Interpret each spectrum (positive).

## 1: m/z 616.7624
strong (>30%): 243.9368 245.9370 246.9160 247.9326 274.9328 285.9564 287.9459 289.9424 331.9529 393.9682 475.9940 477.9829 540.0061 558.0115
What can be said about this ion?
Reads as inorganic or metal-containing ion. This scan alone may not settle the call. It comes off at 8.9 min.

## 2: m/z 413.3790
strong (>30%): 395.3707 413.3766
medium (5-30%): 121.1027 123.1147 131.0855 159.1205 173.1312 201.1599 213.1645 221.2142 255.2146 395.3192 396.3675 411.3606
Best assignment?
Ion formula probably C29H49O+. It comes off at 8.8 min.

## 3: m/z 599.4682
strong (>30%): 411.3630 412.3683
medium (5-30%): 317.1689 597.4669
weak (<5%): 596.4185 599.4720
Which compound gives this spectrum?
Composition C38H63O5+; not identified further. This scan alone may not settle the call. It comes off at 9.0 min.
Peaks: 411.3630 = C29H47O+; 599.4720 = precursor
